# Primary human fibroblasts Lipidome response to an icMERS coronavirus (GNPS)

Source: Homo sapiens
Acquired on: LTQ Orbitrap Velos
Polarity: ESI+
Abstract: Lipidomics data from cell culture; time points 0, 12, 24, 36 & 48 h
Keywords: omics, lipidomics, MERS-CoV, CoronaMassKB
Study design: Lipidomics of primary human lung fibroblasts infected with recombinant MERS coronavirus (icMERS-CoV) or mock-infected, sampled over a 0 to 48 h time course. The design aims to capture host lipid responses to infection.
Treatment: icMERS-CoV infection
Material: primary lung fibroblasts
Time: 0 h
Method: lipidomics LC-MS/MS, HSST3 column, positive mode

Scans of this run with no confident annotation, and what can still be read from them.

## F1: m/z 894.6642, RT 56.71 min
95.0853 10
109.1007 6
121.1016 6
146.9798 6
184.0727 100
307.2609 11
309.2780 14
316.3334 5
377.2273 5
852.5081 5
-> By mass alone: 109.1007 C8H13+, 95.0853 C7H11+. No confident formula. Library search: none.

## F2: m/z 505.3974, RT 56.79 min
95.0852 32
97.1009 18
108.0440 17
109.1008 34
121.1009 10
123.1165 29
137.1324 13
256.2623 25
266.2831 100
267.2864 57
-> By mass alone: 137.1324 C10H17+, 123.1165 C9H15+, 121.1009 C9H13+, 109.1008 C8H13+, 108.0440 C6H6NO+, 97.1009 C7H13+, 95.0852 C7H11+. No confident formula. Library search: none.

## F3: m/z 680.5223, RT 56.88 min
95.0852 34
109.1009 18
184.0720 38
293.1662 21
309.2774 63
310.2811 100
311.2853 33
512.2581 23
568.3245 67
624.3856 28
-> By mass alone: 109.1009 C8H13+, 95.0852 C7H11+. No confident formula. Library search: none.

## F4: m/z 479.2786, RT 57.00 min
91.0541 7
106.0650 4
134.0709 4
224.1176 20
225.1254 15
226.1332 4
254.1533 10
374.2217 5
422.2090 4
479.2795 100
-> C31H35N4O+; most likely C31H34N4O as [M+H]+. No structure assigned.
Annotated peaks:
91.0541 = C7H7+
106.0650 = C7H8N+
134.0709 = C7H8N3+
224.1176 = C14H14N3+
225.1254 = C14H15N3+•
226.1332 = C14H16N3+
254.1533 = C17H20NO+
374.2217 = C24H28N3O+
422.2090 = C27H26N4O+•
479.2795 = precursor

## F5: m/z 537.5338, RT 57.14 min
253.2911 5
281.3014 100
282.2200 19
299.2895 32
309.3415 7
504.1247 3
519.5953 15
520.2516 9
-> The ion is C34H69N2O2+. A better scan would help confirm this. Some main peaks are unassigned, so the spectrum may be mixed.

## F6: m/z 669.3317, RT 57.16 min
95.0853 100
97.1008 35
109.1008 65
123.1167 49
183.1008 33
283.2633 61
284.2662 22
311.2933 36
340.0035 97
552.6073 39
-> By mass alone: 123.1167 C9H15+, 109.1008 C8H13+, 97.1008 C7H13+, 95.0853 C7H11+. No confident formula. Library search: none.

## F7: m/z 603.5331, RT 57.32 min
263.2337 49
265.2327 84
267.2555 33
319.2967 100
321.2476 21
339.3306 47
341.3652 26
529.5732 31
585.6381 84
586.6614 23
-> Ion formula probably C39H71O4+.

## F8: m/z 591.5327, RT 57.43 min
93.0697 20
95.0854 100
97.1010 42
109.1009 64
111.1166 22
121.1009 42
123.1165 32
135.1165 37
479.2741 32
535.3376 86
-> C38H71O4+; most likely C38H72O5 as [M+H-H2O]+. No structure assigned.
Annotated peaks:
93.0697 = C7H9+
95.0854 = C7H11+
97.1010 = C7H13+
109.1009 = C8H13+
111.1166 = C8H15+
121.1009 = C9H13+
123.1165 = C9H15+
135.1165 = C10H15+

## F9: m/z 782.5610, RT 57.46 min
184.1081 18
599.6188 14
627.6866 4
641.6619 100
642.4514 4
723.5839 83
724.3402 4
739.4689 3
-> The ion is C42H82NNaO8P+. A better scan would help confirm this.

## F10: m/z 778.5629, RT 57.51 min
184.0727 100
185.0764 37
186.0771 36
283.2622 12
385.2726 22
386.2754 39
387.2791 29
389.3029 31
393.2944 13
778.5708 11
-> No confident formula. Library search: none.

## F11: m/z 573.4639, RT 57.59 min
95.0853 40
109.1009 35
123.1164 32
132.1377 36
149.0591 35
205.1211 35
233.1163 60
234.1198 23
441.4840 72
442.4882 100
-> By mass alone: 132.1377 C7H18NO+, 123.1164 C9H15+, 109.1009 C8H13+, 95.0853 C7H11+. No confident formula. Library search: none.

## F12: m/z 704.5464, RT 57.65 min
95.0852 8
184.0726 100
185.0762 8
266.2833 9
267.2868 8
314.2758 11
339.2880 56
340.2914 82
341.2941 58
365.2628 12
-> By mass alone: 95.0852 C7H11+. No confident formula. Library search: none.

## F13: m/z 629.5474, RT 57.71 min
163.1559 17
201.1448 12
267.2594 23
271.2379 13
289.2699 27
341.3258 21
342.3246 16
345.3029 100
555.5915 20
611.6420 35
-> Ion formula probably C41H73O4+.

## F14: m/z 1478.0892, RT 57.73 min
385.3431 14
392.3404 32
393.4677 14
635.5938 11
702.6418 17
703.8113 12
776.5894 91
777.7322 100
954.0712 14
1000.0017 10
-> Ion formula probably C82H156N2NaO14P2+. Another ion of the same compound would help confirm this. Some main peaks are unassigned, so the spectrum may be mixed.

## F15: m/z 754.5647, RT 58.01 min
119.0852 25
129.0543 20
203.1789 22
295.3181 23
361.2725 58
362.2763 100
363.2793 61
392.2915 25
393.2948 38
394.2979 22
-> By mass alone: 129.0543 C6H9O3+, 119.0852 C9H11+. No confident formula. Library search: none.

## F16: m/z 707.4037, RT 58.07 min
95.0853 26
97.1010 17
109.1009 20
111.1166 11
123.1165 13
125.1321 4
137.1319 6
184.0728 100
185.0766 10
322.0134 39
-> By mass alone: 137.1319 C10H17+, 123.1165 C9H15+, 111.1166 C8H15+, 109.1009 C8H13+, 97.1010 C7H13+, 95.0853 C7H11+. No confident formula. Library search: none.

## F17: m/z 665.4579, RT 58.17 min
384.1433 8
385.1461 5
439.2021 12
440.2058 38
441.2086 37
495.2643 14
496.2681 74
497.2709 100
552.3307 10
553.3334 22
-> The ion is C42H64O4P+. What was isolated is the M+2 isotope of that ion.

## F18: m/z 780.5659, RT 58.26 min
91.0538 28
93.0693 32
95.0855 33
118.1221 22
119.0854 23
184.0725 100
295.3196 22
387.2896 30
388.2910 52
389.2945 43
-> By mass alone: 119.0854 C9H11+, 118.1221 C6H16NO+, 95.0855 C7H11+, 93.0693 C7H9+, 91.0538 C7H7+. Often a marker: 91.0538 (benzyl or tropylium); isomers are possible. No confident formula. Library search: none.

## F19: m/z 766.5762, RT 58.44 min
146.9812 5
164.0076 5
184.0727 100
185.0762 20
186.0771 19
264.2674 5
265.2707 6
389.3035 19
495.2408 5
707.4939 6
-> Ion formula probably C44H81NO7P+.
Annotated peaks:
184.0727 = C5H15NO4P+
264.2674 = C18H34N+
389.3035 = C25H41O3+

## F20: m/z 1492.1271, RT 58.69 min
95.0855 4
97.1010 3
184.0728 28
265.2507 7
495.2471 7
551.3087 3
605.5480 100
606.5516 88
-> Ion formula probably C82H161N2O16P2+. Another ion of the same compound would help confirm this. Some main peaks are unassigned, so the spectrum may be mixed.

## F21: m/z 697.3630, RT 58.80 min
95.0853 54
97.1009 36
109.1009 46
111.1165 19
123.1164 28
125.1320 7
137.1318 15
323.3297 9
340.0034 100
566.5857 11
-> By mass alone: 137.1318 C10H17+, 125.1320 C9H17+, 123.1164 C9H15+, 111.1165 C8H15+, 109.1009 C8H13+, 97.1009 C7H13+, 95.0853 C7H11+. No confident formula. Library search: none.

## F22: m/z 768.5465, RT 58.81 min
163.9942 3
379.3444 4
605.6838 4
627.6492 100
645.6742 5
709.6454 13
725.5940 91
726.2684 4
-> The ion is C41H80NNaO8P+. A better scan would help confirm this. Some main peaks are unassigned, so the spectrum may be mixed.

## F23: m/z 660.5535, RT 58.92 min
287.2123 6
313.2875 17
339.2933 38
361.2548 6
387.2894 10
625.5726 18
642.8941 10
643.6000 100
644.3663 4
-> Ion formula probably C41H74NO5+. Some main peaks are unassigned, so the spectrum may be mixed.

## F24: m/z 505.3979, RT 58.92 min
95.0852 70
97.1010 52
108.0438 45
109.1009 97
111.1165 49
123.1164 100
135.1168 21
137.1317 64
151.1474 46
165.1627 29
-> Formula candidates: C30H53N2O4+ (93% of fragment height). Top candidate: [M+H]+ of C30H52N2O4. Under C30H53N2O4+: assigned ions: 165.1627 C12H21+, 151.1474 C11H19+, 137.1317 C10H17+, 135.1168 C10H15+, 123.1164 C9H15+, 111.1165 C8H15+, 109.1009 C8H13+, 108.0438 C6H6NO+, 97.1010 C7H13+, 95.0852 C7H11+. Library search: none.

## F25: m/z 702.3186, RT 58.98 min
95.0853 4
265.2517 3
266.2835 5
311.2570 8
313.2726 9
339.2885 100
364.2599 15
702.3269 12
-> Formula candidates: C47H44NO5+ (100% of fragment height). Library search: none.

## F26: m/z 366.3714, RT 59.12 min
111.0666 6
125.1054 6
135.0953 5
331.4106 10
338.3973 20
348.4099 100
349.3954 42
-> The ion is C24H48NO+. A better scan would help confirm this. Some main peaks are unassigned, so the spectrum may be mixed.

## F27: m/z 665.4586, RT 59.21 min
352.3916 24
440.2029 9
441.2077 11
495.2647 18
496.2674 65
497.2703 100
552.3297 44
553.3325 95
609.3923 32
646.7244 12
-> Ion formula probably C42H64O4P+. What was isolated is the M+2 isotope of that ion.

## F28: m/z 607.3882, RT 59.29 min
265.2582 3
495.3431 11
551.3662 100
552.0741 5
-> Ion formula probably C38H56O4P+. A better scan would help confirm this.

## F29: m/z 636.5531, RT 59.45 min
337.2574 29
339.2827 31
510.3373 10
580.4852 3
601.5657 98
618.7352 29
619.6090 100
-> The ion is C39H74NO5+. A better scan would help confirm this. Some main peaks are unassigned, so the spectrum may be mixed.

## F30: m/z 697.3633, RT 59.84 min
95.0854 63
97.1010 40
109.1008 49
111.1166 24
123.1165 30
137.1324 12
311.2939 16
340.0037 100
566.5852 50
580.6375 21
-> By mass alone: 137.1324 C10H17+, 123.1165 C9H15+, 111.1166 C8H15+, 109.1008 C8H13+, 97.1010 C7H13+, 95.0854 C7H11+. No confident formula. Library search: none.
